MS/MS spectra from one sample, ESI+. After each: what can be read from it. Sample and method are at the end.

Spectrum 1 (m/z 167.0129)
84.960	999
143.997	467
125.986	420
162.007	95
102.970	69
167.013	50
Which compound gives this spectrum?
Reads as inorganic or metal-containing ion. Estimated probability 0.80. Retention time: 1315 s.

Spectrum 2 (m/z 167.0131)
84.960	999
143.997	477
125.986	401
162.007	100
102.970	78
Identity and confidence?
Reads as inorganic or metal-containing ion. Estimated probability 0.80. Retention time: 1357 s.

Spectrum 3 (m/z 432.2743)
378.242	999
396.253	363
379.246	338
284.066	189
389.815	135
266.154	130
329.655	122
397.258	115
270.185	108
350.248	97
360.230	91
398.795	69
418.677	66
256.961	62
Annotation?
Ion formula probably C23H39NNaO5+. Estimated probability 0.64. Retention time: 1367 s.

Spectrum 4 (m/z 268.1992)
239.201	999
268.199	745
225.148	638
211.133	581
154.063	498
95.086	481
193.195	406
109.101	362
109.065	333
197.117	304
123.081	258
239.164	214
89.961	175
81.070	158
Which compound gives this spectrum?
No annotation. Retention time: 1407 s.

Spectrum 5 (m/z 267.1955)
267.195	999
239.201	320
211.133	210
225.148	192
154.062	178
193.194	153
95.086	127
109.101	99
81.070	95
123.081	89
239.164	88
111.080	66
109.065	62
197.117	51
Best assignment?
Ion formula probably C16H27O3+. Estimated probability 0.69. Retention time: 1410 s.
Peaks: 267.195 = C16H27O3+ precursor | 239.201 = C15H27O2+ loss of CO | 239.164 = C14H23O3+ loss of C2H4 | 225.148 = C13H21O3+ loss of C3H6 | 211.133 = C12H19O3+ loss of C4H8 | 154.062 = C8H10O3+• | 123.081 = C8H11O+ loss of C8H16O2 | 111.080 = C7H11O+ loss of C9H16O2 | 109.101 = C8H13+ loss of C8H14O3 | 109.065 = C7H9O+ loss of C9H18O2 | 95.086 = C7H11+ loss of C9H16O3 | 81.070 = C6H9+ loss of C10H18O3

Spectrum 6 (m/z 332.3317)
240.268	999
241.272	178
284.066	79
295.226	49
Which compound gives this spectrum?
Likely Benzyl-dimethyl-tetradecylammonium, CCCCCCCCCCCCCC[N+](C)(C)Cc1ccccc1 or a close isomer (C23H42N, [M]+). Likely class: Benzene and substituted derivatives. This scan alone may not settle the call. Estimated probability 0.78. Retention time: 1422 s.
Peaks: 240.268 = C16H34N+ loss of C7H8
Chance of each structure for C23H42N [M]+: Benzyl-dimethyl-tetradecylammonium, CCCCCCCCCCCCCC[N+](C)(C)Cc1ccccc1 (78%) | other (22%)

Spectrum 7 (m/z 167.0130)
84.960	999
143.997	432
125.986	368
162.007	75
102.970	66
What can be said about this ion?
Reads as inorganic or metal-containing ion. Estimated probability 0.80. Retention time: 1439 s.

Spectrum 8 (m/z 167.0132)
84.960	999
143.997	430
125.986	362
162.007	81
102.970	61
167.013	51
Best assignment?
Reads as inorganic or metal-containing ion. Estimated probability 0.80. Retention time: 1478 s.

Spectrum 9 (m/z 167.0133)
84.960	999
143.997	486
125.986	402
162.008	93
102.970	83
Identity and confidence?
Reads as inorganic or metal-containing ion. Estimated probability 0.80. Retention time: 1516 s.

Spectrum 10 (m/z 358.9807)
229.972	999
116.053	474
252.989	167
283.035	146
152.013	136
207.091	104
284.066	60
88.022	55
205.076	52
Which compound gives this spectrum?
Probably not a sample metabolite as such: aluminium adduct ion, AlC15H8O7S+. Estimated probability 0.62. Retention time: 1549 s.

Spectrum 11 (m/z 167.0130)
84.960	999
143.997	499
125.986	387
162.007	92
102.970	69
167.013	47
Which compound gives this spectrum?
Reads as inorganic or metal-containing ion. Estimated probability 0.80. Retention time: 1595 s.

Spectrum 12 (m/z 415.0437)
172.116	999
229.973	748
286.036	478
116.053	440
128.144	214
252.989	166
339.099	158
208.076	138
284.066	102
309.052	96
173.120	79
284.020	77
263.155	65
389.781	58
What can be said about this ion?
Neutral losses: C6H10O5 to 252.989. Retention time: 1878 s.

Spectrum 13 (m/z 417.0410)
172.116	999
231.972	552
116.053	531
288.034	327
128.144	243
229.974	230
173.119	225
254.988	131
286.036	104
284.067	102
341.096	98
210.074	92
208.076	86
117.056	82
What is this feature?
Neutral losses: C6H10O5 to 254.988. Candidate ion formulas, none certain: C13H18N2NaO8S2+, score 0.44. Retention time: 1886 s.

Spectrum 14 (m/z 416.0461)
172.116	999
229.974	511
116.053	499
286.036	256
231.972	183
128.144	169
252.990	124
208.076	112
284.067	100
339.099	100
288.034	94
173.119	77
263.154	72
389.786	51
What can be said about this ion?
Candidate ion formulas, none certain: C14H19NNaO8S2+, score 0.31. Retention time: 1888 s.

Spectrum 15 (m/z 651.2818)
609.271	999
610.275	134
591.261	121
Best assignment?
Neutral losses: C2H2O to 609.271, C2H4O2 to 591.261. Candidate ion formulas, none certain: C34H44NaO11+, score 0.13. Retention time: 2048 s.

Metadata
Source: Rhodococcus erythropolis
Sample: strain: KRD175
Dataset: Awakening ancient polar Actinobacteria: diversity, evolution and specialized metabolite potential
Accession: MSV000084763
